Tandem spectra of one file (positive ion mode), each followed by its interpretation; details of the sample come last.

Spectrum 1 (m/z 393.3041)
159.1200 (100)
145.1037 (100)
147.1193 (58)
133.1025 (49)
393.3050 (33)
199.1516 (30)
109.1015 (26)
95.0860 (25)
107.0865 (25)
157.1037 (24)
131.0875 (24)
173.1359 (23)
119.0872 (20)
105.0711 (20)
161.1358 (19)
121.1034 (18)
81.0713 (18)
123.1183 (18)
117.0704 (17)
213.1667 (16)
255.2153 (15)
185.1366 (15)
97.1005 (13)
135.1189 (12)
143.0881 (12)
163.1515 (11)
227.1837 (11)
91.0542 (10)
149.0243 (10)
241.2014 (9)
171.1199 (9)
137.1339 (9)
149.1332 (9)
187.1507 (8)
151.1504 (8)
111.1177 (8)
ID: Fragment formulas: 147.1193 C11H15+, 145.1037 C11H13+, 133.1025 C10H13+, 109.1015 C8H13+. Best ion formula, uncertain: C24H41O4+. Estimated probability 0.63. Elutes at 9.2 min.

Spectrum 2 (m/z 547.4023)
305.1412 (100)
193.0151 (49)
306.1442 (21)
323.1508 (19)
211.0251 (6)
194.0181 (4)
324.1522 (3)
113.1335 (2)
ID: Main product ions: 323.1508 C17H23O6+, 305.1412 C17H21O5+, 193.0151 C9H5O5+. C33H55O6+; most likely C33H54O6 as [M+H]+. No structure assigned. Estimated probability 0.99. Elutes at 10.8 min.
Ranked candidates for C33H54O6 [M+H]+: Tris(2-ethylhexyl)trimellitate, CCCCC(CC)COC(=O)c1ccc(C(=O)OCC(CC)CCCC)c(C(=O)OCC(CC)CCCC)c1 27%; trioctyl benzene-1,2,4-tricarboxylate, CCCCCCCCOC(=O)c1ccc(C(=O)OCCCCCCCC)c(C(=O)OCCCCCCCC)c1 19%; tris(6-methylheptyl) benzene-1,2,4-tricarboxylate, CC(C)CCCCCOC(=O)c1ccc(C(=O)OCCCCCC(C)C)c(C(=O)OCCCCCC(C)C)c1 5%; trioctan-2-yl benzene-1,2,4-tricarboxylate, CCCCCCC(C)OC(=O)c1ccc(C(=O)OC(C)CCCCCC)c(C(=O)OC(C)CCCCCC)c1 4%; none of these 45%

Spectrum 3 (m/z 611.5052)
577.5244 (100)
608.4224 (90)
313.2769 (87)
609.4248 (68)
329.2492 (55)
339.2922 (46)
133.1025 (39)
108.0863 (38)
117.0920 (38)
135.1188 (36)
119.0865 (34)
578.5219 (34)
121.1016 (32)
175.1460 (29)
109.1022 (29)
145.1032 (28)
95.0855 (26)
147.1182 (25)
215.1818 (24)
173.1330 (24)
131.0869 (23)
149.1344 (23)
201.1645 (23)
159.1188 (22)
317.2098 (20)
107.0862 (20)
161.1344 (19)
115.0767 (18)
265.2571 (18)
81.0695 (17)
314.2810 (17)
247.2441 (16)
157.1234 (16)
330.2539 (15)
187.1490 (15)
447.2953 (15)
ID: By mass alone: 149.1344 C11H17+, 135.1188 C10H15+, 109.1022 C8H13+. No formula scored well. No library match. Elutes at 10.8 min.

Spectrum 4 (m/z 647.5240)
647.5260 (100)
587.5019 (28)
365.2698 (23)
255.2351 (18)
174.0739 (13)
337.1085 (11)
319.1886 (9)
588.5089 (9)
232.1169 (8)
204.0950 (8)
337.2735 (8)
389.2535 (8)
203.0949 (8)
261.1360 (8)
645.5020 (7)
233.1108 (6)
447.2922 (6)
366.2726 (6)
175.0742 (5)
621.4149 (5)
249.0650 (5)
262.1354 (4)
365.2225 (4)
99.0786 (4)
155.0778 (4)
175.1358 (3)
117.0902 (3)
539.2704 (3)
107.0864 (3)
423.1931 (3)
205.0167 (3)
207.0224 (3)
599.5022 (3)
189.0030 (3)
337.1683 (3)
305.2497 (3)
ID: Losses from the precursor: C2H4O2 to 587.5019. Formula candidates: C35H71N2O8+ (90% of fragment height). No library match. Elutes at 11.1 min.

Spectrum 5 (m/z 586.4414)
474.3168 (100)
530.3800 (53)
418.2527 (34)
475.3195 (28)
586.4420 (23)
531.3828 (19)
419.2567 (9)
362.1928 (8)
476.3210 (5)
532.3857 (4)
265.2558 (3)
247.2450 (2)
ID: Losses from the precursor: C4H8 to 530.3800. Fragments: 530.3800 C32H53NO3P+, 474.3168 C28H45NO3P+, 418.2527 C24H37NO3P+. C36H61NO3P+; most likely C36H60NO3P as [M+H]+. No structure assigned. Likely class: Benzene and substituted derivatives. Estimated probability 0.82. Elutes at 10.7 min.
Ranked candidates for C36H60NO3P [M+H]+: CCCCN(CCCC)P(=O)(Oc1ccc(C(C)(C)C)cc1C(C)(C)C)Oc1ccc(C(C)(C)C)cc1C(C)(C)C (in silico) 11%; CC(C)(C)c1cc(C(C)(C)C)c(OP(N)(=O)Oc2c(C(C)(C)C)cc(C(C)(C)C)cc2C(C)(C)C)c(C(C)(C)C)c1 (in silico) 3%; none of these 86%

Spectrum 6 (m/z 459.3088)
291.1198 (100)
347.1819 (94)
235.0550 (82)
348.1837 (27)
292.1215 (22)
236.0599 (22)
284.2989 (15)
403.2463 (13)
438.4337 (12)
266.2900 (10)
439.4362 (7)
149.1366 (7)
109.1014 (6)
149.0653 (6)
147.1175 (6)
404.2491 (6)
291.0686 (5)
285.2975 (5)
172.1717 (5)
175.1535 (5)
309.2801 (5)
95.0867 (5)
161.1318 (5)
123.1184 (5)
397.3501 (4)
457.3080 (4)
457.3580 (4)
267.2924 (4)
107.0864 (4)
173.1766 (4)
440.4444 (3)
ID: Losses from the precursor: C4H8 to 403.2463. Fragments: 403.2463 C24H36O3P+, 347.1819 C20H28O3P+. C28H44O3P+; most likely C28H43O3P as [M+H]+. No structure assigned. Elutes at 9.4 min.

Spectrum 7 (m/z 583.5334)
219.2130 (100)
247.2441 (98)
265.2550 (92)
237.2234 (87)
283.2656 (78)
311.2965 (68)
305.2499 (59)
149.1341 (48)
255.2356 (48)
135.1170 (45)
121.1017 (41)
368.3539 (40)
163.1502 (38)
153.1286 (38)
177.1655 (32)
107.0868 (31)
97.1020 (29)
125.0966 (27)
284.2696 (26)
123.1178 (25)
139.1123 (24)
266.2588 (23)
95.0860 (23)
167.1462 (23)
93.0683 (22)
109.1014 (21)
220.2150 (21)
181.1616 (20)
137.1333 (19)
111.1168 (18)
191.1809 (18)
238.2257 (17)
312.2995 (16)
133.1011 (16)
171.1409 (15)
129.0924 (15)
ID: Formula candidates: C36H71O5+ (96% of fragment height). Top candidate: [M+H]+ of C36H70O5. If C36H71O5+: fragments: 247.2441 C18H31+, 219.2130 C16H27+. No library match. Elutes at 11.0 min.

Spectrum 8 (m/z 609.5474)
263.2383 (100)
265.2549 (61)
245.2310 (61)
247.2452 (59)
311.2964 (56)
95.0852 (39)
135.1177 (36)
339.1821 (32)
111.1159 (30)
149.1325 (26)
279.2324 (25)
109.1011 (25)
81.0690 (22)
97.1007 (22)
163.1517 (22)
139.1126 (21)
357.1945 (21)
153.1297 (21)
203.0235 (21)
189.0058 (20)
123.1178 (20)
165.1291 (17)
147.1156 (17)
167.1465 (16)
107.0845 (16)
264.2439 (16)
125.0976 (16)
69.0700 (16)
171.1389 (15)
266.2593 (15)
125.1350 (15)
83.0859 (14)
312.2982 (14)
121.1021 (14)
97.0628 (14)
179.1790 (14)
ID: Best ion formula, uncertain: C38H73O5+. Elutes at 11.2 min.

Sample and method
Organism: Homo sapiens
Instrument: maXis
Preparation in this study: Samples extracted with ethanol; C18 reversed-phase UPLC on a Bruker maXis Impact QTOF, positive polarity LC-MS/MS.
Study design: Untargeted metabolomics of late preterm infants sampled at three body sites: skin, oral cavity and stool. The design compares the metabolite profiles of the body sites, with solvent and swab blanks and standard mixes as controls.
Sample: method: C18 RP-UPLC maXis Impact positive mode; material: feces; clinical group: healthy late preterm infant
